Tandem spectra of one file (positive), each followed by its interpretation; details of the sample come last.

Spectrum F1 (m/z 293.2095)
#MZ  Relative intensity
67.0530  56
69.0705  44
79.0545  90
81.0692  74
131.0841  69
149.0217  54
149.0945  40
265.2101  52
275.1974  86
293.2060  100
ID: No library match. No formula scored well. Losses from the precursor: H2O to 275.1974. Small ions: 81.0692 C6H9+, 79.0545 C6H7+.

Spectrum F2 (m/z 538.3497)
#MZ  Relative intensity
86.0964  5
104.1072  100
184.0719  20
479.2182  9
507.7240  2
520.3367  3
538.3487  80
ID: Probably LPC 18:1;O, C26H52NO8P, as [M+H]+.
Peaks: 86.0964 = C5H12N+; 104.1072 = C5H14NO+; 184.0719 = C5H15NO4P+; 538.3487 = precursor

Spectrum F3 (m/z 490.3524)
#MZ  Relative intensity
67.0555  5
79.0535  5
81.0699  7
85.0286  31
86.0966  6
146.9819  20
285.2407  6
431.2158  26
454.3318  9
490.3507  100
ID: Ion formula probably C29H48NO5+.
Peaks: 79.0535 = C6H7+; 81.0699 = C6H9+; 85.0286 = C4H5O2+; 86.0966 = C5H12N+; 285.2407 = C17H33O3+; 454.3318 = C29H44NO3+; 490.3507 = precursor

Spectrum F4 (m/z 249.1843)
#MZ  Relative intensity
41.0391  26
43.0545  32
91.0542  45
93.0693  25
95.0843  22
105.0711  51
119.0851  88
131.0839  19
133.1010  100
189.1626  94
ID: Ion C16H25O2+, likely [M+H]+ of C16H24O2; structure open.
Peaks: 41.0391 = C3H5+; 43.0545 = C3H7+; 91.0542 = C7H7+; 93.0693 = C7H9+; 95.0843 = C7H11+; 119.0851 = C9H11+; 133.1010 = C10H13+; 189.1626 = C14H21+

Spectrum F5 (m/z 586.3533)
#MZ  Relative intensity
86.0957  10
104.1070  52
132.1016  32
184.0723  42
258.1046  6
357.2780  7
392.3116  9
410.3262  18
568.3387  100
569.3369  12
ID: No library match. No formula scored well. Small ions: 132.1016 C6H14NO2+, 104.1070 C5H14NO+, 86.0957 C5H12N+.

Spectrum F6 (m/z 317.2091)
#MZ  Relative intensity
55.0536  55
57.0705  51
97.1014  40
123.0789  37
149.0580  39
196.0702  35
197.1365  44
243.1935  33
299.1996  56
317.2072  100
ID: Ion formula probably C18H30NaO3+.

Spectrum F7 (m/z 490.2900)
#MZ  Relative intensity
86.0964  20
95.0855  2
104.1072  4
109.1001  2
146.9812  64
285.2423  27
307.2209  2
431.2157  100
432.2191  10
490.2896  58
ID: Tentatively the lipid LPC 14:0 (C22H46NO7P, [M+Na]+).
Peaks: 86.0964 = C5H12N+; 146.9812 = C2H5NaO4P+; 285.2423 = C17H33O3+; 431.2157 = C19H37NaO7P+; 490.2896 = precursor

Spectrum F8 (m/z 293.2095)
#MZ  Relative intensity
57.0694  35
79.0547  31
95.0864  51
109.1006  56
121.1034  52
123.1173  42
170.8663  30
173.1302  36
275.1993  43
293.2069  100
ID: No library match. No formula scored well. Losses from the precursor: H2O to 275.1993. Small ions: 109.1006 C8H13+, 79.0547 C6H7+, 57.0694 C4H9+.

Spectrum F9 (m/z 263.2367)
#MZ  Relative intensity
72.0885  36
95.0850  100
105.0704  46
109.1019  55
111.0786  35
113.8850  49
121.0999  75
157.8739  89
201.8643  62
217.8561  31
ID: Ion formula C18H31O+; adduct and structure open. Much of the strong signal is not assigned to this ion.

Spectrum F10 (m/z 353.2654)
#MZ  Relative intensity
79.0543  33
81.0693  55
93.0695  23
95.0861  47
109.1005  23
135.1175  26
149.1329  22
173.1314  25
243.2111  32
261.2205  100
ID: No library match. No formula scored well. Small ions: 109.1005 C8H13+, 93.0695 C7H9+, 81.0693 C6H9+, 79.0543 C6H7+.

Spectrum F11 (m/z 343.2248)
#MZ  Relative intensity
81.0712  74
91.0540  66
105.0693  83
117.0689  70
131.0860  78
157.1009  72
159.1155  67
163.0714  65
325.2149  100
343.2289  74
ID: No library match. No formula scored well. Small ions: 157.1009 C12H13+, 105.0693 C8H9+, 91.0540 C7H7+.

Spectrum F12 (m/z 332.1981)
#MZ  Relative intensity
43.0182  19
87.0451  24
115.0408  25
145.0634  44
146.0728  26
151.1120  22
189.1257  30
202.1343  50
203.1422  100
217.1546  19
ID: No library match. No formula scored well. Small ions: 151.1120 C10H15O+, 43.0182 C2H3O+.

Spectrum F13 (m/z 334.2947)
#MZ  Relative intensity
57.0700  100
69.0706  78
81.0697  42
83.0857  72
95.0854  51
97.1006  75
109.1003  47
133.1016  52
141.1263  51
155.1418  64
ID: Likely 9,10-Dihydroxystearic acid, CCCCCCCCC(O)C(O)CCCCCCCC(=O)O or a close isomer (C18H36O4, [M+NH4]+).
Peaks: 57.0700 = C4H9+; 69.0706 = C5H9+; 81.0697 = C6H9+; 83.0857 = C6H11+; 95.0854 = C7H11+; 97.1006 = C7H13+; 109.1003 = C8H13+; 133.1016 = C10H13+; 141.1263 = C9H17O+; 155.1418 = C10H19O+
Ranked candidates for C18H36O4 [M+NH4]+: 6,7-dihydroxyoctadecanoic acid, CCCCCCCCCCCC(O)C(O)CCCCC(=O)O (0.07); 9,10-Dihydroxystearic acid, CCCCCCCCC(O)C(O)CCCCCCCC(=O)O (0.05); 7,8-dihydroxy stearic acid, CCCCCCCCCCC(O)C(O)CCCCCC(=O)O (0.04); 8,9-dihydroxyoctadecanoic acid, CCCCCCCCCC(O)C(O)CCCCCCC(=O)O (0.03); not listed (0.81)

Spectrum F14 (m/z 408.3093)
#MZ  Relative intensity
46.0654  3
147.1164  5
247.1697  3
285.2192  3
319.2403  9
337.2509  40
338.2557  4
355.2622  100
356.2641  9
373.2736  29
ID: Likely 7alpha-hydroxy-3-oxo-5beta-cholan-24-oate, CC(CCC(=O)O)C1CCC2C3C(O)CC4CC(=O)CCC4(C)C3CCC12C or a close isomer (C24H38O4, [M+NH4]+). Likely class: Steroids and steroid derivatives.
Peaks: 147.1164 = C11H15+; 319.2403 = C24H31+; 337.2509 = C24H33O+; 355.2622 = C24H35O2+; 373.2736 = C24H37O3+
Ranked candidates for C24H38O4 [M+NH4]+: 12alpha-hydroxy-3-oxo-5beta-cholan-24-oate, CC(CCC(=O)O)C1CCC2C3CCC4CC(=O)CCC4(C)C3CC(O)C12C (0.28); 7alpha-hydroxy-3-oxo-5beta-cholan-24-oate, CC(CCC(=O)O)C1CCC2C3C(O)CC4CC(=O)CCC4(C)C3CCC12C (0.21); CC(CCC(=O)O)C1CCC2C3CC(=O)C4CC(O)CCC4(C)C3CCC12C (0.03); not listed (0.48)

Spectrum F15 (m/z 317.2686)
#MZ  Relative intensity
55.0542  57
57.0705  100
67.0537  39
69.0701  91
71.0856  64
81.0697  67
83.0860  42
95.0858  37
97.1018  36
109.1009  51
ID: Likely 9,10-Dihydroxystearic acid, CCCCCCCCC(O)C(O)CCCCCCCC(=O)O or a close isomer (C18H36O4, [M+H]+).
Peaks: 55.0542 = C4H7+; 57.0705 = C4H9+; 67.0537 = C5H7+; 69.0701 = C5H9+; 71.0856 = C5H11+; 81.0697 = C6H9+; 83.0860 = C6H11+; 95.0858 = C7H11+; 97.1018 = C7H13+; 109.1009 = C8H13+

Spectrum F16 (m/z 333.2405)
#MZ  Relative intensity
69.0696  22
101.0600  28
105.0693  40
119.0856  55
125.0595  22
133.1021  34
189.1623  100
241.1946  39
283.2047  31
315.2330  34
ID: Ion formula C21H33O3+; adduct and structure open.
Peaks: 69.0696 = C5H9+; 101.0600 = C5H9O2+; 105.0693 = C8H9+; 119.0856 = C9H11+; 125.0595 = C7H9O2+; 241.1946 = C18H25+; 283.2047 = C20H27O+

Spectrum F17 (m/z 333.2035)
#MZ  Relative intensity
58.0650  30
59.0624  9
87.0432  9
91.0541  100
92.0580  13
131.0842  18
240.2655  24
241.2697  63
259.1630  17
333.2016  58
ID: Ion formula probably C18H30NaO4+. The call may need more than this one scan.

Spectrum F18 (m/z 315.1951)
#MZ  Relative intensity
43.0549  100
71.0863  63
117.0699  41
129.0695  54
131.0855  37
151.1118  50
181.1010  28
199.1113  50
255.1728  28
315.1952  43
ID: Tentatively the lipid FA 20:7;O (C20H26O3, [M+H]+).
Peaks: 43.0549 = C3H7+; 71.0863 = C5H11+; 117.0699 = C9H9+; 129.0695 = C10H9+; 131.0855 = C10H11+; 151.1118 = C10H15O+; 181.1010 = C14H13+; 199.1113 = C14H15O+; 255.1728 = C18H23O+; 315.1952 = precursor

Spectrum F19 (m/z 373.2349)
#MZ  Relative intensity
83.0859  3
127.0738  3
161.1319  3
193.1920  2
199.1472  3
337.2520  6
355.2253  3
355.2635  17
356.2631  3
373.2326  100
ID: Ion formula probably C21H34NaO4+.

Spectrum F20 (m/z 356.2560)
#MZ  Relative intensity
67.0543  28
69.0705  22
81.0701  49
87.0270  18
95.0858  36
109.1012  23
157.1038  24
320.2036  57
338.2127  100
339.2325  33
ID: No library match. No formula scored well. Small ions: 109.1012 C8H13+, 95.0858 C7H11+, 81.0701 C6H9+, 67.0543 C5H7+.

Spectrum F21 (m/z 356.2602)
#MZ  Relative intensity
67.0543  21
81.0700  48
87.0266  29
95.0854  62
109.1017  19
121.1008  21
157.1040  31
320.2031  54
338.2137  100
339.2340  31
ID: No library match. No formula scored well. Losses from the precursor: NH3 to 339.2340. Small ions: 121.1008 C9H13+, 95.0854 C7H11+, 81.0700 C6H9+, 67.0543 C5H7+.

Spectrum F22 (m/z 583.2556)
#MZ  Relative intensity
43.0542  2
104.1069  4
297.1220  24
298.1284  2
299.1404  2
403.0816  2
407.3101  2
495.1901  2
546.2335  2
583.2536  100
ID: Ion C33H35N4O6+, likely [M+H]+ of C33H34N4O6; structure open.
Peaks: 43.0542 = C3H7+; 104.1069 = C5H14NO+; 297.1220 = C17H17N2O3+; 298.1284 = C14H20NO6+; 495.1901 = C30H27N2O5+; 583.2536 = precursor
Ranked candidates for C33H34N4O6 [M+H]+: C=CC1=C(C)C(=O)NC1=Cc1[nH]c(Cc2[nH]c3c(c2CCC(=O)O)C(C)C2=C(C=C)C(=O)NC2=C3)c(CCC(=O)O)c1C (0.17); COc1cn2c(c(Cc3c4n(cc(OC)c3=O)-c3c(ccnc3CC(C)C)C4O)c1=O)C(=O)c1ccnc(CC(C)C)c1-2 (in silico) (0.04); not listed (0.79)

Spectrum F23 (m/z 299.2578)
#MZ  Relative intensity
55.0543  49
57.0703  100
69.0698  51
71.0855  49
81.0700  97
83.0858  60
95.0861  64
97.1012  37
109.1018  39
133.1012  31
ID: Ion C18H35O3+, likely [M+H]+ of C18H34O3; structure open. Likely class: Fatty Acyls.
Peaks: 55.0543 = C4H7+; 57.0703 = C4H9+; 69.0698 = C5H9+; 71.0855 = C5H11+; 81.0700 = C6H9+; 83.0858 = C6H11+; 95.0861 = C7H11+; 97.1012 = C7H13+; 109.1018 = C8H13+; 133.1012 = C10H13+
Ranked candidates for C18H34O3 [M+H]+: 9-Oxooctadecanoic acid, CCCCCCCCCC(=O)CCCCCCCC(=O)O (0.46); 10-Oxooctadecanoic acid, CCCCCCCCC(=O)CCCCCCCCC(=O)O (0.05); FA 18:1+1O, CCCCCCCCC1OC1CCCCCCCC(=O)O (0.04); not listed (0.45)

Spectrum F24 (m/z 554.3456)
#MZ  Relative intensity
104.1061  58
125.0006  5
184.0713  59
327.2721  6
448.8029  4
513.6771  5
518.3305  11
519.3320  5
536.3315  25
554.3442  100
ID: Ion formula probably C26H53NO9P+. Likely class: Glycerophospholipids.
Peaks: 104.1061 = C5H14NO+; 536.3315 = C26H51NO8P+; 554.3442 = precursor

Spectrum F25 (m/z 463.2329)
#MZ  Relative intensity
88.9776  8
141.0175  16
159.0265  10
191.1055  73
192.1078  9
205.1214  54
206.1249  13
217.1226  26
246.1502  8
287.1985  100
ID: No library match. No formula scored well.

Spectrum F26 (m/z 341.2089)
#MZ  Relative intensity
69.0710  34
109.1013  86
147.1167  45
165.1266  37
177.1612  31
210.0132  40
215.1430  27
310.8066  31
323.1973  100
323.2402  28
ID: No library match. No formula scored well. Losses from the precursor: H2O to 323.1973. Small ions: 147.1167 C11H15+, 109.1013 C8H13+.

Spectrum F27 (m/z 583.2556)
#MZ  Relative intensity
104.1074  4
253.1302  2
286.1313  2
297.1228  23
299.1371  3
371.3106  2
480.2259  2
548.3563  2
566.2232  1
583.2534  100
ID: Ion C33H35N4O6+, likely [M+H]+ of C33H34N4O6; structure open.
Peaks: 104.1074 = C5H14NO+; 286.1313 = C16H18N2O3+•; 297.1228 = C17H17N2O3+; 299.1371 = C17H19N2O3+; 480.2259 = C30H30N3O3+; 583.2534 = precursor
Ranked candidates for C33H34N4O6 [M+H]+: C=CC1=C(C)C(=O)NC1=Cc1[nH]c(Cc2[nH]c3c(c2CCC(=O)O)C(C)C2=C(C=C)C(=O)NC2=C3)c(CCC(=O)O)c1C (0.21); C=CC1=NC(=Cc2[nH]c(C=c3[nH]c(=CC4=NCC(C)=C4C=O)c(C)c3CCC(=O)O)c(CCC(=O)O)c2C)C(C)=C1C=O (0.06); COc1cn2c(c(Cc3c4n(cc(OC)c3=O)-c3c(ccnc3CC(C)C)C4O)c1=O)C(=O)c1ccnc(CC(C)C)c1-2 (in silico) (0.04); not listed (0.69)

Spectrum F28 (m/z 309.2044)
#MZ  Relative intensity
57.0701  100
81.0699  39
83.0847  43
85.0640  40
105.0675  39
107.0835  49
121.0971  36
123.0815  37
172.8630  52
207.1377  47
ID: Ion formula probably C18H29O4+. The call may need more than this one scan. Much of the strong signal is not assigned to this ion.

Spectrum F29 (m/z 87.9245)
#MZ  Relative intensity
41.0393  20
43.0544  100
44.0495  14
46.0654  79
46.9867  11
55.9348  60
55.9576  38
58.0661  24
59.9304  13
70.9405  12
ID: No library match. No formula scored well. Losses from the precursor: CO to 59.9304.

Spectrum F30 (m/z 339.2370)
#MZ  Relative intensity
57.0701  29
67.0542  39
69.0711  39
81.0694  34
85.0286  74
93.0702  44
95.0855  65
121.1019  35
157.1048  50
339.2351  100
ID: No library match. No formula scored well. Small ions: 95.0855 C7H11+, 93.0702 C7H9+, 85.0286 C4H5O2+, 81.0694 C6H9+, 67.0542 C5H7+, 57.0701 C4H9+.

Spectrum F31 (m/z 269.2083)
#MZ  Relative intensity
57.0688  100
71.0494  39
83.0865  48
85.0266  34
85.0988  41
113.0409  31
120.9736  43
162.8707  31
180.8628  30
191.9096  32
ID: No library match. No formula scored well.

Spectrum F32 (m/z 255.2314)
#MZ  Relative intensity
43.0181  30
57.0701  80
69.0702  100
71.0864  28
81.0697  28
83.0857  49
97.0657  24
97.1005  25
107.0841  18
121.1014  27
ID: Tentatively the lipid FA 16:1 (C16H30O2, [M+H]+).
Peaks: 43.0181 = C2H3O+; 57.0701 = C4H9+; 69.0702 = C5H9+; 81.0697 = C6H9+; 83.0857 = C6H11+; 97.1005 = C7H13+; 121.1014 = C9H13+

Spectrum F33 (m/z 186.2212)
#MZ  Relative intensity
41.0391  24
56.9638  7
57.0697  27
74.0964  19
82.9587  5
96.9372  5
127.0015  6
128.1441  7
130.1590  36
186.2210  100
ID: Ion formula probably C12H28N+. The call may need more than this one scan.
Peaks: 41.0391 = C3H5+; 57.0697 = C4H9+; 74.0964 = C4H12N+; 128.1441 = C8H18N+; 130.1590 = C8H20N+; 186.2210 = precursor

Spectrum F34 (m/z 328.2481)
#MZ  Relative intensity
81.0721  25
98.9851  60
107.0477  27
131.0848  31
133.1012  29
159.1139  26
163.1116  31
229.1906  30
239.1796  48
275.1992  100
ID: Ion formula C18H34NO4+; adduct and structure open.

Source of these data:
Organism: Homo sapiens
Mass spectrometer: 6545 Q-TOF LC/MS
Study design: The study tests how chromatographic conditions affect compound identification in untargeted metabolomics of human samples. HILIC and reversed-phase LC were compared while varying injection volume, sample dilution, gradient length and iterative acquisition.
Project: Metabolomics Workbench ST001753 - GNPS Modifying Chromatography Conditions for Improved Unknown Feature Identification in Untargeted Metabolomics
